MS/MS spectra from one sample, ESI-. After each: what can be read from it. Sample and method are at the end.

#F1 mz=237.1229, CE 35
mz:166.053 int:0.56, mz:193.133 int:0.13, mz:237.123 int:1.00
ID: Best ion formula, uncertain: C12H17N2O3-. A better scan would help confirm this. Observed at 223 s.

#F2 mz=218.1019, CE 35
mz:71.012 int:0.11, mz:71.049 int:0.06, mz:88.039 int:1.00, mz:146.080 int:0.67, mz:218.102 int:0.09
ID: C9H17NO5, seen as [M-H]-; assigned to pantothenic acid, CC(C)(CO)C(O)C(=O)NCCC(=O)O. Observed at 226 s.

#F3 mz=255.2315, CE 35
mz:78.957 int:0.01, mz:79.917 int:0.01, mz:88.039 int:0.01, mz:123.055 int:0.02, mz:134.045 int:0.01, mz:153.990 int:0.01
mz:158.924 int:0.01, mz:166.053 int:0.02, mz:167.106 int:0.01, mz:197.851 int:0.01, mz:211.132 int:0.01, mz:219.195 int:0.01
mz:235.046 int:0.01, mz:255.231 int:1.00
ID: The ion is C16H31O2-. A better scan would help confirm this. Observed at 226 s.

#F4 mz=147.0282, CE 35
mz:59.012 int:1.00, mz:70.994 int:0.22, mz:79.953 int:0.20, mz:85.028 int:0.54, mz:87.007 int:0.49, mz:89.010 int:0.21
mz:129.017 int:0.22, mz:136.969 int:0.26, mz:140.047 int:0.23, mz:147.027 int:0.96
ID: Losses from the precursor: C2H4O2 to 87.007. No confident formula. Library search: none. The spectrum may be mixed. Observed at 226 s.

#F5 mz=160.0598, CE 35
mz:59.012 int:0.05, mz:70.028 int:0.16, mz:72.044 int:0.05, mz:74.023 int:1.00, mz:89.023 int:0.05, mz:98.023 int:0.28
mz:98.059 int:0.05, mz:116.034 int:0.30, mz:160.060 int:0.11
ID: Likely N-acetyl-threonine, CC(=O)NC(C(=O)O)C(C)O (C6H11NO4, [M-H]-). Some main peaks are unassigned, so the spectrum may be mixed. Observed at 229 s.

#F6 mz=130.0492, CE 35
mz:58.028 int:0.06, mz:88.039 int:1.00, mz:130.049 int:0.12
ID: Best ion formula, uncertain: C5H8NO3-. Some main peaks are unassigned, so the spectrum may be mixed. Observed at 229 s.

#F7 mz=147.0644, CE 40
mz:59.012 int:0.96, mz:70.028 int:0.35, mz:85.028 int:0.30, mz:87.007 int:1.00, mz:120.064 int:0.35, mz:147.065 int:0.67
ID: The ion is C6H11O4-. A better scan would help confirm this. Some main peaks are unassigned, so the spectrum may be mixed. The spectrum may be mixed. Observed at 230 s.

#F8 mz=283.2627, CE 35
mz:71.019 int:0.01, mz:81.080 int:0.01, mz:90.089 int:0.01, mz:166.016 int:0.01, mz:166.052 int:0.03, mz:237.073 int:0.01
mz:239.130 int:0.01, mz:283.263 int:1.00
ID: Best ion formula, uncertain: C18H35O2-. Observed at 233 s.

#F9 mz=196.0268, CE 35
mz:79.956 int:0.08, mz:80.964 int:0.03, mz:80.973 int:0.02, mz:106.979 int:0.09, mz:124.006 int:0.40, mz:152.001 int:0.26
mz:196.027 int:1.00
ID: Likely formula C5H11NO5S ([M-H]-, ion C5H10NO5S-). Observed at 233 s.

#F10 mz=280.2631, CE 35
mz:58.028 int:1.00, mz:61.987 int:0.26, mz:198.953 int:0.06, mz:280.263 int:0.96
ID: Best ion formula, uncertain: C18H34NO-. Some main peaks are unassigned, so the spectrum may be mixed. Observed at 236 s.

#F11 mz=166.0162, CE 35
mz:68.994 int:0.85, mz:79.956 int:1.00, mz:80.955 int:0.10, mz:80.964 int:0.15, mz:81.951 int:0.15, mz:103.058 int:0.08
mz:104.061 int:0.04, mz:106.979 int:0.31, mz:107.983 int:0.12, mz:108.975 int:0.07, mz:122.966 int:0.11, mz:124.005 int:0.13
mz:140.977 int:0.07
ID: Likely inorganic or metal-containing ion. (p = 0.80). Observed at 239 s.

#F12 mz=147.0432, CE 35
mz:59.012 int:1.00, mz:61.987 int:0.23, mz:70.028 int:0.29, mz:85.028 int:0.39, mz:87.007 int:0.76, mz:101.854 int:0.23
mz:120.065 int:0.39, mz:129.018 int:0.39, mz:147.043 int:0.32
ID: The ion is C9H7O2-. May be an in-source fragment. The spectrum may be mixed. Observed at 239 s.

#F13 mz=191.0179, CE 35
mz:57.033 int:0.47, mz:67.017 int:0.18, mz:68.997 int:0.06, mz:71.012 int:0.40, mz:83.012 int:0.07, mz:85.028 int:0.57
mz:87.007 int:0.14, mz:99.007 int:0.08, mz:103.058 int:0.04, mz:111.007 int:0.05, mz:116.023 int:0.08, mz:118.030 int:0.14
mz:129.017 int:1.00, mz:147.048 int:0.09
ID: The ion is C6H7O7-. Some main peaks are unassigned, so the spectrum may be mixed. Observed at 245 s.

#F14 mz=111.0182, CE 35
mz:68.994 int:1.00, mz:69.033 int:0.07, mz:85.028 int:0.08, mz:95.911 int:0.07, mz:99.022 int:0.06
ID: Likely inorganic or metal-containing ion. A better scan would help confirm this. (p = 0.78). Observed at 246 s.

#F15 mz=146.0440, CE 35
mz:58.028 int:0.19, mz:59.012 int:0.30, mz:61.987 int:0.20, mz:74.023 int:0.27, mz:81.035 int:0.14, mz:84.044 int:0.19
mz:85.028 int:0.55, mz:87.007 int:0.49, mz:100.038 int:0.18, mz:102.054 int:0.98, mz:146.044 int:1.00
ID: Losses from the precursor: CO2 to 102.054, CH2O2 to 100.038. No confident formula. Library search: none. Observed at 246 s.

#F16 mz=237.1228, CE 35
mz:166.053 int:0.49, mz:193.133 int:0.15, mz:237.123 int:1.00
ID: Best ion formula, uncertain: C12H17N2O3-. A better scan would help confirm this. Observed at 249 s.

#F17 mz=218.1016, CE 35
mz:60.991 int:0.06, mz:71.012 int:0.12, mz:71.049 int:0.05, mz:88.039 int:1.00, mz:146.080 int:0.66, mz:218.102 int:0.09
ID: C9H17NO5, seen as [M-H]-; assigned to pantothenic acid, CC(C)(CO)C(O)C(=O)NCCC(=O)O. Observed at 252 s.

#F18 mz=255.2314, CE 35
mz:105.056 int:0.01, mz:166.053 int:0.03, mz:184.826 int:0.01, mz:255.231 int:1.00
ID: Best ion formula, uncertain: C16H31O2-. Observed at 252 s.

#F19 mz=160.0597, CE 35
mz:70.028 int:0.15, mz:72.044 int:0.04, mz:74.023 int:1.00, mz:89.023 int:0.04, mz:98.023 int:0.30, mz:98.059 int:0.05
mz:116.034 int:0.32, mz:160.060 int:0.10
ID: Likely N-acetyl-threonine, CC(=O)NC(C(=O)O)C(C)O (C6H11NO4, [M-H]-). Some main peaks are unassigned, so the spectrum may be mixed. Observed at 252 s.

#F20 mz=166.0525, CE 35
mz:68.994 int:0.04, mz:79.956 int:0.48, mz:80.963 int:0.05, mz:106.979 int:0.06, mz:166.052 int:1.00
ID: Likely inorganic or metal-containing ion. A better scan would help confirm this. (p = 0.78). Observed at 255 s.

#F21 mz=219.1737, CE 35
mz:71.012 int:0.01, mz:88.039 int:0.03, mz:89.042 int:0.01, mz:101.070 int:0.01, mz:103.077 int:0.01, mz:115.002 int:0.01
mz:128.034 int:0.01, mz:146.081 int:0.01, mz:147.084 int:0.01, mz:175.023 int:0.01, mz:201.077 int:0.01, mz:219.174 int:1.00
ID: Best ion formula, uncertain: C15H23O-. A better scan would help confirm this. Observed at 259 s.

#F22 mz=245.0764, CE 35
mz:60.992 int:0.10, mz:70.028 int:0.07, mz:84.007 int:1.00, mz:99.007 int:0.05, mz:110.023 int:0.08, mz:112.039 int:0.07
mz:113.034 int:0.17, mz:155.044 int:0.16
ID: The ion is C9H13N2O6-. Observed at 259 s.

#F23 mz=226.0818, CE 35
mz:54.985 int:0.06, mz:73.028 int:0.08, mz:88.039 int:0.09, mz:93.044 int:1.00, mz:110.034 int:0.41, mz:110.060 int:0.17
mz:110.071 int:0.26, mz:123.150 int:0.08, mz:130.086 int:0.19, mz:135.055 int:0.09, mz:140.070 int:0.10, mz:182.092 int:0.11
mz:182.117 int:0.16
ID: Likely Deoxycytidine, N=c1ccn(C2CC(O)C(CO)O2)c(O)n1 (C9H13N3O4, [M-H]-). Class: Pyrimidine nucleosides. (p = 0.79). Observed at 259 s.
Ranked candidates for C9H13N3O4 [M-H]-: 0.79 Deoxycytidine, N=c1ccn(C2CC(O)C(CO)O2)c(O)n1; 0.21 other
Fragment ions: m/z 182.092 C8H12N3O2- loss of CO2

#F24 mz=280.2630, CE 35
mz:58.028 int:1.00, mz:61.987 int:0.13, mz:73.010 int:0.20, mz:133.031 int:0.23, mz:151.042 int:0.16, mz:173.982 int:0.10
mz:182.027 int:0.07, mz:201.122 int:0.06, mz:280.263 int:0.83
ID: Best ion formula, uncertain: C18H34NO-. A better scan would help confirm this. Some main peaks are unassigned, so the spectrum may be mixed. Observed at 262 s.

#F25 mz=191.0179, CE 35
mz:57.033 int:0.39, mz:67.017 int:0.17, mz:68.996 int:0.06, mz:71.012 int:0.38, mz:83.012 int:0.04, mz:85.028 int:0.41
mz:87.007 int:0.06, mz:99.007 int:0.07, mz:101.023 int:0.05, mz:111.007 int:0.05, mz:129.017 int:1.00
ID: The ion is C6H7O7-. Some main peaks are unassigned, so the spectrum may be mixed. Observed at 268 s.

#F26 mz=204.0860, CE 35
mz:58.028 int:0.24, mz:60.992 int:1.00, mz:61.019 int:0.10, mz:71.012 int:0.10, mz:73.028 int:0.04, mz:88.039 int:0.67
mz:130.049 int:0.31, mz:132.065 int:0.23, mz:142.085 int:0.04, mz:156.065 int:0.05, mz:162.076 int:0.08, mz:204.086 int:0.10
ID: Best ion formula, uncertain: C8H14NO5-. The call may need more than this one scan. Some main peaks are unassigned, so the spectrum may be mixed. Observed at 269 s.

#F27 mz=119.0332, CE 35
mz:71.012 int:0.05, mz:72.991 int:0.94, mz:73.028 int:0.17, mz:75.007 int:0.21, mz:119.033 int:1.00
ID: Losses from the precursor: CH2O2 to 73.028, C2H6O to 72.991. No confident formula. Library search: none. Observed at 272 s.

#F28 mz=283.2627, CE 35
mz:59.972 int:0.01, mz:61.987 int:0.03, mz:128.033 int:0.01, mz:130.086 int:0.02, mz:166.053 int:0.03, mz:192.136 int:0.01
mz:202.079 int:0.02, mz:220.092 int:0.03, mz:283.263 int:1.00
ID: Best ion formula, uncertain: C18H35O2-. A better scan would help confirm this. Observed at 272 s.

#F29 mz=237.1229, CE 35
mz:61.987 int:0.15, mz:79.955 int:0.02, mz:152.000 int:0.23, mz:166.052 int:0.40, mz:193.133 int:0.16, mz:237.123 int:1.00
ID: Best ion formula, uncertain: C12H17N2O3-. A better scan would help confirm this. Observed at 275 s.

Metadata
Source: Mus musculus
Mass spectrometer: Thermo Q Exactive Orbitrap
Study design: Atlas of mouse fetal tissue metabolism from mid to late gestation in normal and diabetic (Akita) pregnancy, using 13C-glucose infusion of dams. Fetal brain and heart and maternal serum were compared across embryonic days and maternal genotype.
Run details: time: embryonic day 18; material: fetal brain; genotype: Akita diabetic dam; treatment: 13C-glucose infusion of dam for 3 hours; health: diabetic pregnancy (hyperglycemic)
Study: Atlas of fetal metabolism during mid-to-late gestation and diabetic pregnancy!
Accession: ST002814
